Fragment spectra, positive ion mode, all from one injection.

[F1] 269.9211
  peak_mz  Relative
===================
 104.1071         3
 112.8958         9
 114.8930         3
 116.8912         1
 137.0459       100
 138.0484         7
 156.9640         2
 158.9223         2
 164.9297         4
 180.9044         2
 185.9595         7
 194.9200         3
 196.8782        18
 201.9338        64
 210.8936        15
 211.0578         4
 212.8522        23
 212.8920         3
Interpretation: Likely inorganic or metal-containing ion. Confidence 0.65. Elutes at 16 s.

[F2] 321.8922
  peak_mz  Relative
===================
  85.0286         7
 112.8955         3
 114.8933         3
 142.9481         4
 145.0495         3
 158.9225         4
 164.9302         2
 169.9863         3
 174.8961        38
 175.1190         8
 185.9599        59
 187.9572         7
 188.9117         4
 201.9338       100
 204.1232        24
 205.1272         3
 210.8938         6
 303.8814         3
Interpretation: Likely inorganic or metal-containing ion. Confidence 0.80. Elutes at 17 s.

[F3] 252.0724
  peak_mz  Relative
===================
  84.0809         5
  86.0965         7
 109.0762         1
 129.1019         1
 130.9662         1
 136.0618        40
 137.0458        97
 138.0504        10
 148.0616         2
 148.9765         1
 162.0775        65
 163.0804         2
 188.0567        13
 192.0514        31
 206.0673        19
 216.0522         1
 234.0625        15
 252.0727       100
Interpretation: [M+H]+ of C9H9N5O4; best candidate, uncertain: 2-(9H-purin-6-ylamino)butanedioic acid, O=C(O)CC(Nc1ncnc2[nH]cnc12)C(=O)O. Likely class: Carboxylic acids and derivatives. Confidence 0.61. Elutes at 33 s.
Peak formulas, by exact mass: 252.0727 = C9H10N5O4+ (precursor) | 234.0625 = C9H8N5O3+ | 206.0673 = C8H8N5O2+ | 192.0514 = C7H6N5O2+ | 188.0567 = C8H6N5O+ | 162.0775 = C7H8N5+ | 137.0458 = C5H5N4O+ | 136.0618 = C5H6N5+
Chance of each structure for C9H9N5O4 [M+H]+: 61% 2-(9H-purin-6-ylamino)butanedioic acid, O=C(O)CC(Nc1ncnc2[nH]cnc12)C(=O)O | 39% none of these

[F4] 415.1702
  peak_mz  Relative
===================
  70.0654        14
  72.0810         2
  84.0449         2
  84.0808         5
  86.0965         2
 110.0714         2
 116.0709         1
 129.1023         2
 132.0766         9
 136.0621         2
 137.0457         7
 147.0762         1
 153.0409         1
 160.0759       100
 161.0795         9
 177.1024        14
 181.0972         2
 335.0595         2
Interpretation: Best ion formula, uncertain: C16H28N2NaO9+. This ion alone may not settle the call. Confidence 0.53. Elutes at 27 s.
Peak formulas, by exact mass: 177.1024 = C10H13N2O+ | 160.0759 = C10H10NO+ | 84.0808 = C5H10N+ | 70.0654 = C4H8N+

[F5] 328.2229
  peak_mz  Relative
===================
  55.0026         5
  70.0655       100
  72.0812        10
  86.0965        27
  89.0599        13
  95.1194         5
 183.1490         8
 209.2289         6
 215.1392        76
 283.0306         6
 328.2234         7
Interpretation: Likely formula C16H29N3O4 ([M+H]+, ion C16H30N3O4+). Confidence 0.99. Elutes at 143 s.
Peak formulas, by exact mass: 328.2234 = C16H30N3O4+ (precursor) | 215.1392 = C10H19N2O3+ | 183.1490 = C10H19N2O+ | 86.0965 = C5H12N+ | 72.0812 = C4H10N+ | 70.0655 = C4H8N+
Chance of each structure for C16H29N3O4 [M+H]+: 13% Ile-Pro-Val, CCC(C)C(N)C(=O)N1CCCC1C(=O)NC(C(=O)O)C(C)C | 87% none of these

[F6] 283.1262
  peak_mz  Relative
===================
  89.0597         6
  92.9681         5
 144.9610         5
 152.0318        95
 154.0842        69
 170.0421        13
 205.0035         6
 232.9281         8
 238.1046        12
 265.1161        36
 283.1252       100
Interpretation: [M+Na]+ of C11H20N2O5; a weak lead is gamma-Glutamylleucine, CC(C)CC(NC(=O)CCC(N)C(=O)O)C(=O)O or something close to it. Likely class: Carboxylic acids and derivatives. Confidence 0.53. Elutes at 59 s.
Peak formulas, by exact mass: 283.1252 = C11H20N2NaO5+ (precursor) | 265.1161 = C11H18N2NaO4+ | 238.1046 = C10H17NNaO4+ | 170.0421 = C5H9NNaO4+ | 154.0842 = C6H13NNaO2+ | 152.0318 = C5H7NNaO3+ | 89.0597 = C4H9O2+
Chance of each structure for C11H20N2O5 [M+Na]+: 14% gamma-Glutamylleucine, CC(C)CC(NC(=O)CCC(N)C(=O)O)C(=O)O | 5% gamma-Glu-Ile, CCC(C)C(NC(=O)CCC(N)C(=O)O)C(=O)O | 81% none of these

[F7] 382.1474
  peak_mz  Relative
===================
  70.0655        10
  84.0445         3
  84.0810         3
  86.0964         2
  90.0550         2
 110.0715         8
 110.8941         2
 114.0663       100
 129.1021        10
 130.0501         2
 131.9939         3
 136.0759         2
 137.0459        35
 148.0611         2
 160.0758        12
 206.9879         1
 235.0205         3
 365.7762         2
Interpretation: Best ion formula, uncertain: C16H25NNaO8+. This ion alone may not settle the call. Elutes at 26 s.

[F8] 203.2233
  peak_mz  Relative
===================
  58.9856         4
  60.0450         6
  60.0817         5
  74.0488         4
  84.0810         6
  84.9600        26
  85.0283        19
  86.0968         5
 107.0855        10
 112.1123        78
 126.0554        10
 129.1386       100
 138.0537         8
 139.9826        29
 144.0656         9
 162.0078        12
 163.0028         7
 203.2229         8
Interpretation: [M+H]+ of C10H26N4; best candidate, uncertain: Spermine, NCCCNCCCCNCCCN. Some main peaks are unassigned, so the spectrum may be mixed. Elutes at 152 s.

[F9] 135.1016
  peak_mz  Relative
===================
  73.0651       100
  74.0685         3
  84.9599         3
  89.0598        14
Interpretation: Likely 2-(2-Ethoxyethoxy)ethanol, CCOCCOCCO (C6H14O3, [M+H]+). Likely class: Organooxygen compounds. Confidence 0.80. Elutes at 44 s.
Peak formulas, by exact mass: 89.0598 = C4H9O2+ | 73.0651 = C4H9O+ from *CCOCC
Chance of each structure for C6H14O3 [M+H]+: 80% 2-(2-Ethoxyethoxy)ethanol, CCOCCOCCO | 20% none of these

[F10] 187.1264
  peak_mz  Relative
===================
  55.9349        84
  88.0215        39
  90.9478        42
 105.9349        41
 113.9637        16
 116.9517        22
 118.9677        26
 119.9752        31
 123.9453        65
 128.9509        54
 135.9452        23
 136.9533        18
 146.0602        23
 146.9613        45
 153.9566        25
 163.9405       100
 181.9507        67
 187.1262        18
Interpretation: Likely inorganic or metal-containing ion. Confidence 0.80. Elutes at 65 s.

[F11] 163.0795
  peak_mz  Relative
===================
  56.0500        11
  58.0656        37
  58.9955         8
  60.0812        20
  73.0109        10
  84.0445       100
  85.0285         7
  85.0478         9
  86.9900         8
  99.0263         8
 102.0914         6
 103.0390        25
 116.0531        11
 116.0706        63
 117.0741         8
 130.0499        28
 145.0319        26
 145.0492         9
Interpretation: Likely Glutamic acid gamma methyl ester, COC(=O)CCC(N)C(=O)O (C6H11NO4, [M+H]+). Likely class: Carboxylic acids and derivatives. What was isolated is the M+1 isotope of that ion. Confidence 0.80. Elutes at 24 s.

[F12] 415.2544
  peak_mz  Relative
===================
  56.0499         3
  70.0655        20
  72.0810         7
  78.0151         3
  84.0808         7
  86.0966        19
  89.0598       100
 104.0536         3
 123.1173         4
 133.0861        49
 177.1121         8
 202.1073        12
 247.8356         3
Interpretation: By mass alone: 133.0861 C6H13O3+, 89.0598 C4H9O2+, 86.0966 C5H12N+, 84.0808 C5H10N+, 72.0810 C4H10N+, 70.0655 C4H8N+. Ranked ion formulas (unconfirmed): C19H35N4O6+, score 0.08. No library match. Elutes at 157 s.

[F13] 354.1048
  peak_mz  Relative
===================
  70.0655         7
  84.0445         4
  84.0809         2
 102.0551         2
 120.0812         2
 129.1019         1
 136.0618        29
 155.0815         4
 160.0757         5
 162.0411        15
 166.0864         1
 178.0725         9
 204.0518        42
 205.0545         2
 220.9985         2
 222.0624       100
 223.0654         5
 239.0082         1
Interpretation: Neutral losses: C5H8O4 to 222.0624. By mass alone: 162.0411 C6H4N5O+, 136.0618 C5H6N5+, 70.0655 C4H8N+. Ranked ion formulas (unconfirmed): C13H16N5O7+, score 0.43. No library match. Elutes at 28 s.

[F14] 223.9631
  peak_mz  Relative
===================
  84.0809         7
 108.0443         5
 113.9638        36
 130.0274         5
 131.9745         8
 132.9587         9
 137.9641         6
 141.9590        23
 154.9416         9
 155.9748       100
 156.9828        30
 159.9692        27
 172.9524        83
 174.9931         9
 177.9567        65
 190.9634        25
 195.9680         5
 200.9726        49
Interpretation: Likely inorganic or metal-containing ion. Confidence 0.80. Elutes at 40 s.

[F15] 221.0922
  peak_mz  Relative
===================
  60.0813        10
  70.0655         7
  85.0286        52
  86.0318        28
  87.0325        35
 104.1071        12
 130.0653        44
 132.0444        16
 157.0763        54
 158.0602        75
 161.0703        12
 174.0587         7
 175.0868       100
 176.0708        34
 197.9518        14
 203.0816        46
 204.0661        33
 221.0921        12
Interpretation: [M+H]+ of C11H12N2O3; best candidate, uncertain: Oxindolylalanine, NC(CC1C(=O)Nc2ccccc21)C(=O)O. Confidence 0.56. Elutes at 24 s.
Peak formulas, by exact mass: 221.0921 = C11H13N2O3+ (precursor) | 204.0661 = C11H10NO3+ | 203.0816 = C11H11N2O2+ | 176.0708 = C10H10NO2+ | 175.0868 = C10H11N2O+ | 161.0703 = C9H9N2O+ | 158.0602 = C10H8NO+ | 157.0763 = C10H9N2+ | 132.0444 = C8H6NO+ | 130.0653 = C9H8N+ | 85.0286 = C4H5O2+ | 70.0655 = C4H8N+
Chance of each structure for C11H12N2O3 [M+H]+: 56% Oxindolylalanine, NC(CC1C(=O)Nc2ccccc21)C(=O)O | 44% none of these

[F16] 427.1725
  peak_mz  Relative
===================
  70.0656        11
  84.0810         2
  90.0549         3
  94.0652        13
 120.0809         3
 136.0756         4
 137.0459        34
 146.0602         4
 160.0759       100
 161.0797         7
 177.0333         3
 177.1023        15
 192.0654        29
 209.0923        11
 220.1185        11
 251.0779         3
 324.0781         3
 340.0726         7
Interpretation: By mass alone: 137.0459 C5H5N4O+, 94.0652 C6H8N+, 70.0656 C4H8N+. Ranked ion formulas (unconfirmed): C20H23N6O5+, score 0.33. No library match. Elutes at 31 s.

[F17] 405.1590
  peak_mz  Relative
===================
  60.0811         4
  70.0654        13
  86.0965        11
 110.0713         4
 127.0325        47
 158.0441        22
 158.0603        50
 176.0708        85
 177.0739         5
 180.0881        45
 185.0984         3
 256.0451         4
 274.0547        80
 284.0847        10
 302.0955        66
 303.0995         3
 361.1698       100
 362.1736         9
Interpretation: Neutral losses: CO2 to 361.1698. By mass alone: 86.0965 C5H12N+, 70.0654 C4H8N+. No confident formula. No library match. Elutes at 33 s.

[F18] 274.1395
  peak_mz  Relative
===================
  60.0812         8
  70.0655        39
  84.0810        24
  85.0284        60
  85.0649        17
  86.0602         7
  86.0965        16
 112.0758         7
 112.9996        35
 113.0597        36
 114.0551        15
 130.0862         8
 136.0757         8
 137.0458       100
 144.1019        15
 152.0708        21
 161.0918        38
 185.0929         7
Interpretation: Best ion formula, uncertain: C11H20N3O5+. Confidence 0.58. Elutes at 27 s.
Peak formulas, by exact mass: 185.0929 = C8H13N2O3+ | 161.0918 = C6H13N2O3+ | 152.0708 = C8H10NO2+ | 144.1019 = C7H14NO2+ | 136.0757 = C8H10NO+ | 130.0862 = C6H12NO2+ | 114.0551 = C5H8NO2+ | 113.0597 = C6H9O2+ | 112.0758 = C6H10NO+ | 86.0965 = C5H12N+ | 86.0602 = C4H8NO+ | 85.0649 = C5H9O+ | 85.0284 = C4H5O2+ | 84.0810 = C5H10N+ | 70.0655 = C4H8N+ | 60.0812 = C3H10N+
Chance of each structure for C11H19N3O5 [M+H]+: 41% CC(=O)NC(C)C(=O)NC(C)C(=O)NC(C)C(=O)O | 59% none of these

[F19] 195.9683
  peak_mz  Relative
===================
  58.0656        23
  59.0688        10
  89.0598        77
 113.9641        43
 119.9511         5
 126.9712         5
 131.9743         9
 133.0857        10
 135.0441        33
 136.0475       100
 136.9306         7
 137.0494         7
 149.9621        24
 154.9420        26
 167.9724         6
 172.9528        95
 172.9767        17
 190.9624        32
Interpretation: Likely inorganic or metal-containing ion. Confidence 0.80. Elutes at 117 s.

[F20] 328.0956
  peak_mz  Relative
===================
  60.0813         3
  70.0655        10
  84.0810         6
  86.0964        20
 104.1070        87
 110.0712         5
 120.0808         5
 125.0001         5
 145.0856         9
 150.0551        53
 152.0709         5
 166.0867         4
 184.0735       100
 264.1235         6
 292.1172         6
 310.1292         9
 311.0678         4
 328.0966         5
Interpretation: By mass alone: 145.0856 C7H13O3+, 104.1070 C5H14NO+, 86.0964 C5H12N+, 84.0810 C5H10N+, 70.0655 C4H8N+. Ranked ion formulas (unconfirmed): C14H19NO6P+, score 0.12. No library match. Elutes at 32 s.

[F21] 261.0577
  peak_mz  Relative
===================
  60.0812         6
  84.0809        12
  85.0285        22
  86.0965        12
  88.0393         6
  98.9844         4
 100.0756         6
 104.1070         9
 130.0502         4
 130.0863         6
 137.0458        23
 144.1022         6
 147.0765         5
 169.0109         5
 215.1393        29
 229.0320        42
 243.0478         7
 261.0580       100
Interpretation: Neutral losses: H2O to 243.0478, CH4O to 229.0320. By mass alone: 137.0458 C5H5N4O+, 88.0393 C3H6NO2+, 85.0285 C4H5O2+, 60.0812 C3H10N+. No confident formula. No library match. Elutes at 20 s.

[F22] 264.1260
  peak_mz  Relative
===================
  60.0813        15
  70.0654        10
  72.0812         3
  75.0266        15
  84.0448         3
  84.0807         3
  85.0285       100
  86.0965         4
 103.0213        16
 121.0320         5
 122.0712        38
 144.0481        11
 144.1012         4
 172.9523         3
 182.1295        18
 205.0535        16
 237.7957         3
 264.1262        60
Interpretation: Best ion formula, uncertain: C11H22NO4S+. Likely class: Fatty Acyls. Confidence 0.89. Elutes at 37 s.
Peak formulas, by exact mass: 264.1262 = C11H22NO4S+ (precursor) | 205.0535 = C8H13O4S+ | 144.1012 = C7H14NO2+ | 144.0481 = C6H10NOS+ | 121.0320 = C4H9O2S+ | 103.0213 = C4H7OS+ | 86.0965 = C5H12N+ | 85.0285 = C4H5O2+ | 75.0266 = C3H7S+ | 70.0654 = C4H8N+ | 60.0813 = C3H10N+
Chance of each structure: 18% C[N+](C)(C)CC(CC(=O)O)OC(=O)CCCS as [M]+ | 8% CSCCC(=O)OC(CC(=O)[O-])C[N+](C)(C)C as [M+H]+ | 74% none of these

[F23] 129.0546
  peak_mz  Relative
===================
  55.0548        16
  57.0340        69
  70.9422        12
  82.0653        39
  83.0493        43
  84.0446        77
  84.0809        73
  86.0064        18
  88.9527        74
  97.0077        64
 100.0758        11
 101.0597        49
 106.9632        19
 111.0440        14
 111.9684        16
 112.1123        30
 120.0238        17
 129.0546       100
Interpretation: Neutral losses: H2O to 111.0440, CO to 101.0597, CH2O2 to 83.0493, C2H2O3 to 55.0548. By mass alone: 111.0440 C6H7O2+, 101.0597 C5H9O2+, 84.0446 C4H6NO+, 83.0493 C5H7O+, 57.0340 C3H5O+, 55.0548 C4H7+. No confident formula. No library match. Elutes at 44 s.

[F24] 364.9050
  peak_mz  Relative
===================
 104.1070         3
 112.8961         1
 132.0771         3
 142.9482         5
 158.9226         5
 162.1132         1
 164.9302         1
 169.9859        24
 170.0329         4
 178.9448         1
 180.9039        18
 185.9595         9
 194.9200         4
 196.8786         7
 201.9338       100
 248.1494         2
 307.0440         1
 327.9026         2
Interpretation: Likely inorganic or metal-containing ion. Confidence 0.80. Elutes at 17 s.

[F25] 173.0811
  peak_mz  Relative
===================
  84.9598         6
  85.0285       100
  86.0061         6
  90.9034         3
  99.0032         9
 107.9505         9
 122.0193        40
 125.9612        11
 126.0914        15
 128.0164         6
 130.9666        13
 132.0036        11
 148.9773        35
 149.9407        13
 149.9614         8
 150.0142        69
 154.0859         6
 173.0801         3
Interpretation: Best ion formula, uncertain: C8H13O4+. Possibly formed in the source. Some main peaks are unassigned, so the spectrum may be mixed. Elutes at 41 s.
